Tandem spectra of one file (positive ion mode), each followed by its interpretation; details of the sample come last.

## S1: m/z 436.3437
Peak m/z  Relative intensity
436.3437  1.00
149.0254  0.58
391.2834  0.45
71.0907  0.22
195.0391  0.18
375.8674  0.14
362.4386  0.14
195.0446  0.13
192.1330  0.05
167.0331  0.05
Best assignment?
Ion formula probably C26H46NO4+. This spectrum alone may not be enough to confirm it. Retention time: 245 s.

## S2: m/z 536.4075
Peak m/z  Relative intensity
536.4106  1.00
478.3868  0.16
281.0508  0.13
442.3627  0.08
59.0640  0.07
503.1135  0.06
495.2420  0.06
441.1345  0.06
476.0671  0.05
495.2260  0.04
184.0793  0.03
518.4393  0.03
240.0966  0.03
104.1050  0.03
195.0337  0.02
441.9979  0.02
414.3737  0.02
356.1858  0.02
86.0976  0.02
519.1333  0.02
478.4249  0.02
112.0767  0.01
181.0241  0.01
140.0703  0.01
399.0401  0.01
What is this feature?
Ion formula probably C28H59NO6P+. A better scan would help confirm this. Retention time: 224 s.

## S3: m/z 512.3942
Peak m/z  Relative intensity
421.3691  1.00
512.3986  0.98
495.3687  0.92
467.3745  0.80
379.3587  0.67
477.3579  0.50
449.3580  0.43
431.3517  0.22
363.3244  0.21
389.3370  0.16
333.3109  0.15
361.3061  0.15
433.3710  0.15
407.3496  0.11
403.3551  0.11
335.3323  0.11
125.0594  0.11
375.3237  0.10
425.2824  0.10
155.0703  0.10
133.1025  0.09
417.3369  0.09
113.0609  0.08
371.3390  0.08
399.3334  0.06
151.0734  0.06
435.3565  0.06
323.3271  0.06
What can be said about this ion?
Mass differences fit NH3 to 495.3687, H2O + NH3 to 477.3579, CH3NO to 467.3745. Ion C29H54NO6+, likely [M+NH4]+ of C29H50O6; structure open. Retention time: 230 s.

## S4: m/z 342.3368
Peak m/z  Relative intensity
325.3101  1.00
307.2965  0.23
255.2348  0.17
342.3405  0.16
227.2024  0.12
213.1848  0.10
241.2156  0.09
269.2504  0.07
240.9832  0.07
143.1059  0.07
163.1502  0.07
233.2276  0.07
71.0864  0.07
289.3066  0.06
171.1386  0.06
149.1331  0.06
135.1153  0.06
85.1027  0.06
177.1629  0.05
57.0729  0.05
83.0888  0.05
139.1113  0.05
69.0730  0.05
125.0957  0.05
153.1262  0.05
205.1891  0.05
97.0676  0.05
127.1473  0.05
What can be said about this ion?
Mass differences fit NH3 to 325.3101. The ion is C21H44NO2+. A better scan would help confirm this. Retention time: 242 s.
Ranked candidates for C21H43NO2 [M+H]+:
- 21-aminohenicosanoic acid, NCCCCCCCCCCCCCCCCCCCCC(=O)O 0.08
- none of these 0.92

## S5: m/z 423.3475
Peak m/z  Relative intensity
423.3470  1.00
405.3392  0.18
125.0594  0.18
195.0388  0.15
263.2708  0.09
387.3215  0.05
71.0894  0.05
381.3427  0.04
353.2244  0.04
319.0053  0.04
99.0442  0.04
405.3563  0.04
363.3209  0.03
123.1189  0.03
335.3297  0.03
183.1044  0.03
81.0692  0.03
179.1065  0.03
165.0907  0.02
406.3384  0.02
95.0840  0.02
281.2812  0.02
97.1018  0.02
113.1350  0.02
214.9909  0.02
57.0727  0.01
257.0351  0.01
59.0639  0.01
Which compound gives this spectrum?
Ion formula probably C26H47O4+. Retention time: 235 s.

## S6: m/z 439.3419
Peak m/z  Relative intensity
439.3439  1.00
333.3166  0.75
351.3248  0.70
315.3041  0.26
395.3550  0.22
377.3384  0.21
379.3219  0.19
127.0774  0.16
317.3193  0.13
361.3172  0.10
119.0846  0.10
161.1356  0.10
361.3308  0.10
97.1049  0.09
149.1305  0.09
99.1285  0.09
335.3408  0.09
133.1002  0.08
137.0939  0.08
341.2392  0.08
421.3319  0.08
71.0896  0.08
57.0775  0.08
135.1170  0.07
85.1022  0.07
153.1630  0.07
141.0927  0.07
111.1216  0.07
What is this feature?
Mass differences fit H2O to 421.3319, C2H4O2 to 379.3219. Ion C26H47O5+, likely [M+H]+ of C26H46O5; structure open. Retention time: 240 s.
Ranked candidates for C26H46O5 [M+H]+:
- CCCCCCCCCCCCCCCCCC=C1CC(CO)(COC(C)=O)OC1=O 0.46
- none of these 0.54

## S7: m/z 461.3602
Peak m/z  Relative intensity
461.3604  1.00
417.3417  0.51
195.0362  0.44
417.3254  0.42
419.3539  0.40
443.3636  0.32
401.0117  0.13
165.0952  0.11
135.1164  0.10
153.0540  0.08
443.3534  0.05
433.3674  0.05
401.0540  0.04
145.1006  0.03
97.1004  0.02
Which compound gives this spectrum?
The ion is C29H49O4+. A better scan would help confirm this. Retention time: 235 s.

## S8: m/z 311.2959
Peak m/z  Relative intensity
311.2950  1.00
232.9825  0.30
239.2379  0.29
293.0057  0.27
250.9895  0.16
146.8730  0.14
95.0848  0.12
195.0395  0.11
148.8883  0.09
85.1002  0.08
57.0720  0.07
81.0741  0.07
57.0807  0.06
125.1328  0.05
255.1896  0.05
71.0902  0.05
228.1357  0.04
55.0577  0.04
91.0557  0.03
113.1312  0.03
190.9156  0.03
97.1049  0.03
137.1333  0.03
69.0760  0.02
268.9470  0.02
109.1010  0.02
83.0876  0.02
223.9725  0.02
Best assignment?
The ion is C20H39O2+. A better scan would help confirm this. Retention time: 235 s.

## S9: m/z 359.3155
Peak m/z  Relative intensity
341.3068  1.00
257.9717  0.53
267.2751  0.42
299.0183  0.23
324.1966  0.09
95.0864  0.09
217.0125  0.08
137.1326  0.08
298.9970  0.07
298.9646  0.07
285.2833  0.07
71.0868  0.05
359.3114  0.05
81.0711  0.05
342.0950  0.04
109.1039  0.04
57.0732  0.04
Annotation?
A weak lead: MG 18:0, C21H42O4, [M+H]+. Retention time: 222 s.

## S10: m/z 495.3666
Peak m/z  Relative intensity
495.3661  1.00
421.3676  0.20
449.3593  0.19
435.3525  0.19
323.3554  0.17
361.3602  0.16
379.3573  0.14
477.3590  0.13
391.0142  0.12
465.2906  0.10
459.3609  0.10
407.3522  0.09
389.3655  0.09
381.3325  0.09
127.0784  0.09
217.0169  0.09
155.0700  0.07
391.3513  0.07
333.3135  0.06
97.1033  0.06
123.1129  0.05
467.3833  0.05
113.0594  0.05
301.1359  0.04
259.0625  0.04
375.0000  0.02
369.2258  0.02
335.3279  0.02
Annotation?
Mass differences fit CH2O2 to 449.3593, C2H2O3 to 421.3676, C6H10O5 to 333.3135. Ion formula probably C29H51O6+. Another ion of the same compound would help confirm this. Retention time: 230 s.

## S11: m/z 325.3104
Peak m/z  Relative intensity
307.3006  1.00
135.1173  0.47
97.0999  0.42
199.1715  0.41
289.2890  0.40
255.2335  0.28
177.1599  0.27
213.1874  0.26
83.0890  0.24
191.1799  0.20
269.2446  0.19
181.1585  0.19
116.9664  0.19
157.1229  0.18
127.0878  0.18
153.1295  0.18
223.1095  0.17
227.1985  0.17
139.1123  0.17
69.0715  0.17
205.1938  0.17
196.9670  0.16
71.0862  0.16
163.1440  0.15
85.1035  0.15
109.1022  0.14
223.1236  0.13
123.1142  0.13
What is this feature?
Mass differences fit H2O to 307.3006, 2 H2O to 289.2890. Small ions: 157.1229 C9H17O2+, 139.1123 C9H15O+, 109.1022 C8H13+, 71.0862 C5H11+. No formula scored well. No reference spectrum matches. Retention time: 239 s.

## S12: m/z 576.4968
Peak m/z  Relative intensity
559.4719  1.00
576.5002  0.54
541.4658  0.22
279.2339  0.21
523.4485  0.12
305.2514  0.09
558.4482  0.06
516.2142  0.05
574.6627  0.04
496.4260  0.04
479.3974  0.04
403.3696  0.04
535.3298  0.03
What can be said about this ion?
Mass differences fit NH3 to 559.4719. Ion C36H66NO4+, likely [M+NH4]+ of C36H62O4; structure open. A better scan would help confirm this. Retention time: 234 s.
Ranked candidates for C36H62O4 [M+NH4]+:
- CCCCCC1C=CC2C(C=CC(CCCCCCCC(=O)O)C2CCCCCCCC(=O)O)C1CCCCC 0.07
- CCCCCC=CCC=CCC=CCC=CCCCC(=O)OCCCCCCCCCCCCCCCC(=O)O 0.03
- none of these 0.90

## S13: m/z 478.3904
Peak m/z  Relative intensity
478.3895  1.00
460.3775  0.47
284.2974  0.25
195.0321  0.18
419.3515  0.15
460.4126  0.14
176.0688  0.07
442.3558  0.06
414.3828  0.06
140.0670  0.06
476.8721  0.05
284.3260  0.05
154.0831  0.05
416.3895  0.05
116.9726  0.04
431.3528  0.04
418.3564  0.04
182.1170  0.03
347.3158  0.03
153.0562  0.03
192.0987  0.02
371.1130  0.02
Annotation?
Ion formula probably C29H52NO4+. Retention time: 225 s.

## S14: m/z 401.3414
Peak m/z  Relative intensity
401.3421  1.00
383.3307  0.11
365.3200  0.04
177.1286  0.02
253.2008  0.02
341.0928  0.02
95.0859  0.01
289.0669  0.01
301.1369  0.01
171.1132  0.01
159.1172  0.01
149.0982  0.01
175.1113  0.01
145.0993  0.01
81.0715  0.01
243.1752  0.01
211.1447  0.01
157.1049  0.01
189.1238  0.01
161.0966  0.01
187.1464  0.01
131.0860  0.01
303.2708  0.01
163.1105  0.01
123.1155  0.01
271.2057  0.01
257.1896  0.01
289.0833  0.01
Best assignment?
Mass differences fit H2O to 383.3307, 2 H2O to 365.3200. Ion C27H45O2+, likely [M+H]+ of C27H44O2; structure open. Likely class: Steroids and steroid derivatives. A better scan would help confirm this. Retention time: 225 s.
Ranked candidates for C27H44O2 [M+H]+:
- alfacalcidol, C=C1C(=CC=C2CCCC3(C)C2CCC3C(C)CCCC(C)C)CC(O)CC1O 0.24
- 7-Dehydrocholesterol 5,6-oxide, CC(C)CCCC(C)C1CCC2C3=CC4OC45CC(O)CCC5(C)C3CCC21C 0.08
- 7alpha-Hydroxy-4-cholesten-3-one, CC(C)CCCC(C)C1CCC2C3C(O)C=C4CC(=O)CCC4(C)C3CCC12C 0.06
- CC(CO)CCCC(C)C1CCC2C3C(=O)C=C4CCCCC4(C)C3CCC12C 0.04
- none of these 0.58

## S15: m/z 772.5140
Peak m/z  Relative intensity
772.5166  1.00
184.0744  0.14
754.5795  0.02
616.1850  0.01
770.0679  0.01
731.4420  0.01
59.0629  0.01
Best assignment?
Probably PS 35:3, C41H74NO10P, as [M+H]+. Retention time: 249 s.

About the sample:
Species named by the depositors: Homo sapiens/Rattus norvegicus
Method: QTOF positive mode
Data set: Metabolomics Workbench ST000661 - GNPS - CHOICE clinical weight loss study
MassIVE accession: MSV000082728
